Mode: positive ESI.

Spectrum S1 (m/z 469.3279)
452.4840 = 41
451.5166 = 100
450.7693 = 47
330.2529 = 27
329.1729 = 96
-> Ion formula probably C28H46NaO4+. Retention 62.0 min.

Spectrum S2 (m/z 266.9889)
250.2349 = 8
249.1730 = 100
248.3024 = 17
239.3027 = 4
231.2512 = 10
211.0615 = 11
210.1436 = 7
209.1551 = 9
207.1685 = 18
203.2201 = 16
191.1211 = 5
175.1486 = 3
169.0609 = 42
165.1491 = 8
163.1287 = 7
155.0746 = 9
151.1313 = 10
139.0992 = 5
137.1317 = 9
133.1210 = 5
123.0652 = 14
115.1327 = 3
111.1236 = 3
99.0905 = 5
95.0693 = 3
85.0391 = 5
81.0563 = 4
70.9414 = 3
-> Likely inorganic or metal-containing ion. A better scan would help confirm this. Retention 63.1 min.

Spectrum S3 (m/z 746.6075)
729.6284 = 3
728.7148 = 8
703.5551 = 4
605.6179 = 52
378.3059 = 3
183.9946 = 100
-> Ion formula probably C42H85NO7P+. A better scan would help confirm this. Retention 64.0 min.

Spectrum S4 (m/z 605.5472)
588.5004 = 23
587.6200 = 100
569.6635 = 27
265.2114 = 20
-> Likely inorganic or metal-containing ion. Retention 65.4 min.

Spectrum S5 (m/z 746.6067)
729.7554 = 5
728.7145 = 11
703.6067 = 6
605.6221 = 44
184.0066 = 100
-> Ion formula probably C42H85NO7P+. A better scan would help confirm this. Retention 66.3 min.

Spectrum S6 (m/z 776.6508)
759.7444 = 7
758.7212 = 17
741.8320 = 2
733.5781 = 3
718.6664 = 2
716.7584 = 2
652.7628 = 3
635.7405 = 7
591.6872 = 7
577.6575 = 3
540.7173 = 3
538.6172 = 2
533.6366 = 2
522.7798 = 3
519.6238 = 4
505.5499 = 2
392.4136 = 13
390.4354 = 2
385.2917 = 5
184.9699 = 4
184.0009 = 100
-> A weak lead: PC O-36:0, C44H90NO7P, [M+H]+. Retention 67.3 min.
Assigned peaks: 184.0009 C3H7NO6P+

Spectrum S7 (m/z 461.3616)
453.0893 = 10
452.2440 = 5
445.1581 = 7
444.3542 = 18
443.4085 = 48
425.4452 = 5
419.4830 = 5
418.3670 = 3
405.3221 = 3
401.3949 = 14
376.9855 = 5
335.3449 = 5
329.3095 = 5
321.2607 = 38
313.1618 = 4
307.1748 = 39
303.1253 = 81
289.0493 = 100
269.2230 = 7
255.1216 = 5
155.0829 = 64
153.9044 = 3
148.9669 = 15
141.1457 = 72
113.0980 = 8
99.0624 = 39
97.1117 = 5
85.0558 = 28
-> Ion formula probably C29H49O4+. A better scan would help confirm this. Some main peaks are unassigned, so the spectrum may be mixed. Retention 67.9 min.

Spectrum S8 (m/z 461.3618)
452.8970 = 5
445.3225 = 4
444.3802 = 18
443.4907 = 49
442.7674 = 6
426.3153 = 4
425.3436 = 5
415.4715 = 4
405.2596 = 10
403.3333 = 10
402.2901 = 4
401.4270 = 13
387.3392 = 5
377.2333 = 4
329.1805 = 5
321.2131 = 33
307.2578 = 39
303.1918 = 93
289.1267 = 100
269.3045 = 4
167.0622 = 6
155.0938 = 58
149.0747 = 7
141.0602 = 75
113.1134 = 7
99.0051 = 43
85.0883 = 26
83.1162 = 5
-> Ion formula probably C29H49O4+. A better scan would help confirm this. Some main peaks are unassigned, so the spectrum may be mixed. Retention 69.1 min.

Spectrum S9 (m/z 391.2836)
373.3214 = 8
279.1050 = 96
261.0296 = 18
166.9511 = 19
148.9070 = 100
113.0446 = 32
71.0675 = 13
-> Ion formula probably C24H39O4+. A better scan would help confirm this. Some main peaks are unassigned, so the spectrum may be mixed. Retention 69.2 min.

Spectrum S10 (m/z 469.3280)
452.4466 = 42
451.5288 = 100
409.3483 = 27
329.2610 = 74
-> Ion formula probably C28H46NaO4+. Another ion of the same compound would help confirm this. Retention 70.0 min.

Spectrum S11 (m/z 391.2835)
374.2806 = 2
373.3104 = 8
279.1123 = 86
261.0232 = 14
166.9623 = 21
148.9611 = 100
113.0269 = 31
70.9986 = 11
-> Ion formula probably C24H39O4+. A better scan would help confirm this. Some main peaks are unassigned, so the spectrum may be mixed. Retention 70.2 min.

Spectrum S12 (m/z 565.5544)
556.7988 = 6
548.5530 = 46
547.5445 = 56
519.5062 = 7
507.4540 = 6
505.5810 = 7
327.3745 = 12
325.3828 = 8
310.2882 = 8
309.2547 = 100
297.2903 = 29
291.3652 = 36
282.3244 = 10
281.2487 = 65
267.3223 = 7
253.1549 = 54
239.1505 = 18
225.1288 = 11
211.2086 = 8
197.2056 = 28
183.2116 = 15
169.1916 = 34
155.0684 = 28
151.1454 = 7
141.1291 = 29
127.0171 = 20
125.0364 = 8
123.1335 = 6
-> Mass differences fit H2O to 547.5445. Retention 73.6 min.

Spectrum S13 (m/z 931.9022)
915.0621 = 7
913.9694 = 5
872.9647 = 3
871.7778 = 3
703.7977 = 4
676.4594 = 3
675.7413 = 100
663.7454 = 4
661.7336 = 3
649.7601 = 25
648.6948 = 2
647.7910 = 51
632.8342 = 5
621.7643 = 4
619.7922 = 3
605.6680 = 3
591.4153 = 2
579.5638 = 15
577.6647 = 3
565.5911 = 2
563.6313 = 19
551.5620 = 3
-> Ion formula probably C61H119O5+. A better scan would help confirm this. Retention 74.7 min.

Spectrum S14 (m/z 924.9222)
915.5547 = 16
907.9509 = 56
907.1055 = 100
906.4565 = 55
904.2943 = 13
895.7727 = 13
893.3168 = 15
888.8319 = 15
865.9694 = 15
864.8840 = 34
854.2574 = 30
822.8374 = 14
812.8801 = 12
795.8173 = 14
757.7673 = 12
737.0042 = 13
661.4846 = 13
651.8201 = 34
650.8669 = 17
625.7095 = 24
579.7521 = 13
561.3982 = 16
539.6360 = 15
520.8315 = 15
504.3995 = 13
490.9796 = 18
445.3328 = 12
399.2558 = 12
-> Ion formula probably C59H120NO5+. The selected precursor is its M+2 isotope peak. Retention 74.8 min.

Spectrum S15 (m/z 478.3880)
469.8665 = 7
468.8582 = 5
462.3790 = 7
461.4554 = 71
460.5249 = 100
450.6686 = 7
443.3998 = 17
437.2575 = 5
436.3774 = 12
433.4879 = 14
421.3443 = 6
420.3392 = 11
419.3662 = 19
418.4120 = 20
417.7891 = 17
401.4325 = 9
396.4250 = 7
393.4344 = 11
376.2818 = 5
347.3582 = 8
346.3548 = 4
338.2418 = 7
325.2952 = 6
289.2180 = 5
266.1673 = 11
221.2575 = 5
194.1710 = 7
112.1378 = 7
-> Ion formula probably C29H52NO4+. Some main peaks are unassigned, so the spectrum may be mixed. Retention 75.9 min.

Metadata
Organism or sample type: Homo sapiens
Mass spectrometer: LTQ Orbitrap Velos
Treatment: MERS-CoV delta35 mutant infection
Time: 0 hours
Method: lipidomics, positive mode
Material: Calu-3 2B4 cells
Title: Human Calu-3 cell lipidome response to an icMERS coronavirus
